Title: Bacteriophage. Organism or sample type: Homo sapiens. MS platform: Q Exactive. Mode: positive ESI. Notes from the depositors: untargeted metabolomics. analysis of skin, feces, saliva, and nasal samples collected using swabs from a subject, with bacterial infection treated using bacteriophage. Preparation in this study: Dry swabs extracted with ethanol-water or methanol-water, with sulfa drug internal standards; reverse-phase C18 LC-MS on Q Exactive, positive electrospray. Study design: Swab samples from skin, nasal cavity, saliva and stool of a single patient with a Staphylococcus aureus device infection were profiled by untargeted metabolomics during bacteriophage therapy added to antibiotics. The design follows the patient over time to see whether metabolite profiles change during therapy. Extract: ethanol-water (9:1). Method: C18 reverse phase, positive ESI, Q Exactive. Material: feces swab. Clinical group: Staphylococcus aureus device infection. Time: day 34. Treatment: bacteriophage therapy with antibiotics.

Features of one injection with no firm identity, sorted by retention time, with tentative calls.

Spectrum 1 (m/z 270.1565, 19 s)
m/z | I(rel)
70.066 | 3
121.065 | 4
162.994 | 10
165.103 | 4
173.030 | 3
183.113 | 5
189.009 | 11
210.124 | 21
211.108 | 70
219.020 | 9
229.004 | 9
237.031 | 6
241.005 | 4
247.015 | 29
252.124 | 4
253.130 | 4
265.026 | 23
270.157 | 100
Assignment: By mass alone: 165.103 C9H13N2O+, 121.065 C8H9O+.

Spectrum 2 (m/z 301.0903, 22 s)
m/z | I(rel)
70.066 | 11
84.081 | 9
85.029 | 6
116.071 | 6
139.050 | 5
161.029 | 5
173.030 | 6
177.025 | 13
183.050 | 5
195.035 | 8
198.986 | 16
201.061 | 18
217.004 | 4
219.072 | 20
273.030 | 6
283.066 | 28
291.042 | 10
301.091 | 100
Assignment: By mass alone: 85.029 C4H5O2+, 84.081 C5H10N+, 70.066 C4H8N+. Possible markers: 84.081 (lysine or pipecolate immonium), 70.066 (proline immonium).

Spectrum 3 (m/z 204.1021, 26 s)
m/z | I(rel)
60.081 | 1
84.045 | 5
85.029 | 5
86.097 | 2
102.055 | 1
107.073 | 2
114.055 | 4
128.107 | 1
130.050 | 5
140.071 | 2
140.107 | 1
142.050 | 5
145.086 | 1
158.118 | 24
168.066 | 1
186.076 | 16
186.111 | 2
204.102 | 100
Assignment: Ion formula probably C12H14NO2+. This ion alone may not settle the call.

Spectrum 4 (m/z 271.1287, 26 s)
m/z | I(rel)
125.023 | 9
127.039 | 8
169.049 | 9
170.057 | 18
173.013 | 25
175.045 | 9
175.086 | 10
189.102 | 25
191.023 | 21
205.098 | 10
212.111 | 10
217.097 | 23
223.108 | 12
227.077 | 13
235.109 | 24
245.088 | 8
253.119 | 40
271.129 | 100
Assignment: Neutral losses: H2O to 253.119, 2 H2O to 235.109, 3 H2O to 217.097. C12H19N2O5+; most likely C12H18N2O5 as [M+H]+. No structure assigned. Confidence 0.71.

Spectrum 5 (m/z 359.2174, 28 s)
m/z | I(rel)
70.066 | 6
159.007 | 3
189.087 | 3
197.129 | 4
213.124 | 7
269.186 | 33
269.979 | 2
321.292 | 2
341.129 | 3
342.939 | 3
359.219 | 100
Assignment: By mass alone: 70.066 C4H8N+. Possible markers: 70.066 (proline immonium). Candidate ion formulas, none certain: C17H31N2O6+, score 0.32.

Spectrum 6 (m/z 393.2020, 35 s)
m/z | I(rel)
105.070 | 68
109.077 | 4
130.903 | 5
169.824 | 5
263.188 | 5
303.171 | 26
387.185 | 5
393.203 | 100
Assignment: By mass alone: 105.070 C8H9+. Candidate ion formulas, none certain: C20H29N2O6+, score 0.49.

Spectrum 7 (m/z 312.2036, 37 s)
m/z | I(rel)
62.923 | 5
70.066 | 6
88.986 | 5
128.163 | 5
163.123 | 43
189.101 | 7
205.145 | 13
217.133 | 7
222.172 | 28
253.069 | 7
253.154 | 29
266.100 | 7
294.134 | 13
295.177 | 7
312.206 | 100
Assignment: Neutral losses: NH3 to 295.177. By mass alone: 163.123 C10H15N2+, 70.066 C4H8N+. Candidate ion formulas, none certain: C14H26N5O3+, score 0.71. If right, neutral C14H25N5O3, [M+H]+.

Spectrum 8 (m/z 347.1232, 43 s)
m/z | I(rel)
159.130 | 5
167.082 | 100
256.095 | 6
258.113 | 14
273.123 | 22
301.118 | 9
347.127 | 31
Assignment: Neutral losses: C2H2O3 to 273.123. C17H19N2O6+; most likely C17H18N2O6 as [M+H]+. No structure assigned. Confidence 0.84.

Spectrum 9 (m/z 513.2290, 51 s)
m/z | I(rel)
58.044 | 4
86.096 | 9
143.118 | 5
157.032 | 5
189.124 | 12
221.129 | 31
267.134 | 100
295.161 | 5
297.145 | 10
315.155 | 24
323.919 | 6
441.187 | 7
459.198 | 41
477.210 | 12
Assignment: Neutral losses: 3 H2O to 459.198, C12H20O10 to 189.124. C20H37N2O13+; most likely C20H36N2O13 as [M+H]+. No structure assigned. Confidence 0.75.

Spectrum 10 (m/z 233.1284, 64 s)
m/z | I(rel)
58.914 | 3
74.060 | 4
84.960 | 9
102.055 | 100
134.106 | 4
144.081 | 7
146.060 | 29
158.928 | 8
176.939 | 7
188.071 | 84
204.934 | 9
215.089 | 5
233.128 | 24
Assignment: Neutral losses: C2H7N to 188.071. Likely 2-(dimethylamino)-3-(1H-indol-3-yl)propanoic acid, CN(C)C(Cc1c[nH]c2ccccc12)C(=O)O (C13H16N2O2, [M+H]+). Class: Indoles and derivatives. Confidence 0.77.
Possible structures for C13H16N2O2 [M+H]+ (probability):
- 2-(dimethylamino)-3-(1H-indol-3-yl)propanoic acid, CN(C)C(Cc1c[nH]c2ccccc12)C(=O)O (0.77)
- none of these (0.23)

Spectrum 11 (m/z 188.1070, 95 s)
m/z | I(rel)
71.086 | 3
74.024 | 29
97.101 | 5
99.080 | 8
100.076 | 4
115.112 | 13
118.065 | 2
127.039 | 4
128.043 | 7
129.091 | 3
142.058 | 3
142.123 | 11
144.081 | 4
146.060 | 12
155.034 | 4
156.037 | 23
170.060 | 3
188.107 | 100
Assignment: Neutral losses: C3H6 to 146.060. Ion formula probably C12H14NO+. The call may need more than this one scan.

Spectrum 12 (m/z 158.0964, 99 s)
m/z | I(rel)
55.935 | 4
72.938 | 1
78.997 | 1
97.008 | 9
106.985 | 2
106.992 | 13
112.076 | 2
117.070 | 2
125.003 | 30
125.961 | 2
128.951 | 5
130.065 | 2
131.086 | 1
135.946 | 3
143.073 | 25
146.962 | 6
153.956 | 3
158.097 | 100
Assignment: The ion is C11H12N+. This scan alone may not settle the call.

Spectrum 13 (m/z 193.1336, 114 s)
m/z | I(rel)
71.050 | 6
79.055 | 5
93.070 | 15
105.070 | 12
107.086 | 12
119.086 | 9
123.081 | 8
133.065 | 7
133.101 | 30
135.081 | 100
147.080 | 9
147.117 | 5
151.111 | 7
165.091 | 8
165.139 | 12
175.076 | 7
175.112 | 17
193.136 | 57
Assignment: Neutral losses: CO to 165.139. By mass alone: 135.081 C9H11O+, 133.101 C10H13+, 93.070 C7H9+. Candidate ion formulas, none certain: C11H17N2O+, score 0.67. If right, neutral C11H16N2O, [M+H]+.

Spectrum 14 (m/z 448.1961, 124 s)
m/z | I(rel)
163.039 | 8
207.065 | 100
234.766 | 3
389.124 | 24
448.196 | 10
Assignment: Neutral losses: C3H9N to 389.124. Fragments: 389.124 C20H21O8+, 207.065 C11H11O4+, 163.039 C9H7O3+. Ion formula probably C23H30NO8+. Confidence 0.72.

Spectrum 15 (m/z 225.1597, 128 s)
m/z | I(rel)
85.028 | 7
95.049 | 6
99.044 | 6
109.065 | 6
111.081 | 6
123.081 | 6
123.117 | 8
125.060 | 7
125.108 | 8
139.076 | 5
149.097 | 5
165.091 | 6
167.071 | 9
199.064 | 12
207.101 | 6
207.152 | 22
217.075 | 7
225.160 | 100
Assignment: C12H21N2O2+; most likely C12H20N2O2 as [M+H]+. No structure assigned. This scan alone may not settle the call. Confidence 0.92.

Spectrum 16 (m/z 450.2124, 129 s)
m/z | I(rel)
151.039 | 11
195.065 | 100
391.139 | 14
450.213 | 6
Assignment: Neutral losses: C3H9N to 391.139. Fragment formulas: 391.139 C20H23O8+, 195.065 C10H11O4+, 151.039 C8H7O3+. C23H32NO8+; most likely C23H32NO8 as [M]+. No structure assigned. Class: Benzene and substituted derivatives. Confidence 0.85.
Possible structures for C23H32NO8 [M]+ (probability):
- COc1cc(C(O)C(CO)Oc2ccc(C(=O)OCC[N+](C)(C)C)cc2OC)ccc1O (in silico) (0.20)
- none of these (0.80)

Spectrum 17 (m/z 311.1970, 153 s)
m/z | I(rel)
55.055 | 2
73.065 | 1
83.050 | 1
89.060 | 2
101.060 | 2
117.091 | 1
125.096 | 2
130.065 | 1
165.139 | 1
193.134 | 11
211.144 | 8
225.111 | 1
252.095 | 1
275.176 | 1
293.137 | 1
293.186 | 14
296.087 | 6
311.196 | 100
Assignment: Neutral losses: H2O to 293.186. Ion formula probably C16H27N2O4+. Confidence 0.53.

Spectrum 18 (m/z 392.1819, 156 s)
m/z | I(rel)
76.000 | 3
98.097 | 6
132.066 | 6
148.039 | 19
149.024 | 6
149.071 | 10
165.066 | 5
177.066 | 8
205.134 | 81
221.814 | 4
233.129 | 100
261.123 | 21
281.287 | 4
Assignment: Ion formula probably C19H26N3O6+. Confidence 0.88.

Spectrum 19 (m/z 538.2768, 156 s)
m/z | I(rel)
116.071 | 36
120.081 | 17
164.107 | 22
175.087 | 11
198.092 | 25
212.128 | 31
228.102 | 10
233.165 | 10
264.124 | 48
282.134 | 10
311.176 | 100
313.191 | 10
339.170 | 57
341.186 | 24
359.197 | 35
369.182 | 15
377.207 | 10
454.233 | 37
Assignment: C26H40N3O9+; most likely C26H39N3O9 as [M+H]+. No structure assigned. Confidence 0.75.
Possible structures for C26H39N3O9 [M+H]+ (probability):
- CC(C)CC(NCC(=O)C(O)C(O)C(O)CO)C(=O)NC(Cc1ccccc1)C(=O)N1CCCC1C(=O)O (in silico) (0.10)
- none of these (0.90)

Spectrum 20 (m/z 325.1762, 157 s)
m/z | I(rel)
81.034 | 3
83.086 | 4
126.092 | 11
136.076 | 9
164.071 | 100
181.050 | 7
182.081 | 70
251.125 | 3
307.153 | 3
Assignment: Ion formula probably C16H25N2O5+. The call may need more than this one scan. Confidence 0.72.

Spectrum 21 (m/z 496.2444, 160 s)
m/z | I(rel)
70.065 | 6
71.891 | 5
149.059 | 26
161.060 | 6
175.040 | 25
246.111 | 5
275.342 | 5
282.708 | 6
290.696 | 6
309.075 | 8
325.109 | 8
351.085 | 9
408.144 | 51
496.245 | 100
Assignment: Fragments: 408.144 C23H22NO6+, 309.075 C18H13O5+, 175.040 C10H7O3+, 161.060 C10H9O2+, 149.059 C9H9O2+, 70.065 C4H8N+. C27H34N3O6+; most likely C27H33N3O6 as [M+H]+. No structure assigned. Confidence 0.70.
Possible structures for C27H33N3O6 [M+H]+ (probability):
- COc1cc2cc(OC)c1C=CC(=O)NCCCCNCCCNC(=O)C=Cc1ccc(O)c(c1)O2 (0.11)
- COc1ccc2cc1Oc1cc(cc(OC)c1O)C=CC(=O)NCCCCNCCCNC(=O)C=C2 (0.08)
- COc1c2ccc(c1OC)Oc1cc(ccc1O)C=CC(=O)NCCCNCCCCNC(=O)C=C2 (0.06)
- COc1cc2ccc1Oc1cc(cc(OC)c1O)C=CC(=O)NCCCCNCCCNC(=O)C=C2 (in silico) (0.04)
- COc1cc2ccc1Oc1cc(cc(OC)c1O)C=CC(=O)NCCCNCCCCNC(=O)C=C2 (in silico) (0.03)
- none of these (0.68)

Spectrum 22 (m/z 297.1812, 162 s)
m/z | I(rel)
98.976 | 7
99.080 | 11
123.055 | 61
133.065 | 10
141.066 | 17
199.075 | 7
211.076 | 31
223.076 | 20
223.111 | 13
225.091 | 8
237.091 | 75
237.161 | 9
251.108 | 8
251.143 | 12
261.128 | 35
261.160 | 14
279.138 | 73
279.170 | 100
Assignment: Neutral losses: H2O to 279.170, 2 H2O to 261.160. By mass alone: 141.066 C6H9N2O2+, 123.055 C6H7N2O+, 99.080 C6H11O+.

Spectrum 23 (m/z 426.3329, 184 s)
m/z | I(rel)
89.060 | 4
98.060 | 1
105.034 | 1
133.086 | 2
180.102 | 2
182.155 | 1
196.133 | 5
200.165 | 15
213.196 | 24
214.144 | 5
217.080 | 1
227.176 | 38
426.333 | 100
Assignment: Fragments: 227.176 C12H23N2O2+, 213.196 C12H25N2O+, 200.165 C11H22NO2+. Ion formula probably C23H44N3O4+. Confidence 0.66.
Possible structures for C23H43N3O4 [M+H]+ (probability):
- CCOC1CCC(C2NC(C3CCCC4C(NCCO)CCC43)NO2)CC1OCC (0.28)
- CCOC(=O)C(C)=CC(C(C)C)N(C)C(=O)C(NC(=O)C(N)(CC)CC)C(C)(C)C (0.07)
- CCOC(=O)C(C)=CC(C(C)C)N(C)C(=O)C(NC(=O)C(C)(CC)NC)C(C)(C)C (0.06)
- CCOC(=O)C(C)=CC(C(C)C)N(C)C(=O)C(NC(=O)C(CC)(CC)NC)C(C)C (0.04)
- none of these (0.55)

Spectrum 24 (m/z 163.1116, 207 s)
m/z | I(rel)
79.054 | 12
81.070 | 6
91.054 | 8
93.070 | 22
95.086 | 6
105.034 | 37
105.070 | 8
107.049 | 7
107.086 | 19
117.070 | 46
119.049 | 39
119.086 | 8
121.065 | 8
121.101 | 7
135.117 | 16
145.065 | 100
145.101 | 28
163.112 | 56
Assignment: Neutral losses: H2O to 145.101, CO to 135.117, C2H6O to 117.070. The ion is C11H15O+. Confidence 1.00.

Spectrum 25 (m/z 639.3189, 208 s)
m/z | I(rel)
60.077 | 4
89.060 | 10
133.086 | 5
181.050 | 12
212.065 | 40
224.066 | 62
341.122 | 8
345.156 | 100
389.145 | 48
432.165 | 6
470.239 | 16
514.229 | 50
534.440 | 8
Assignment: By mass alone: 133.086 C6H13O3+, 89.060 C4H9O2+.
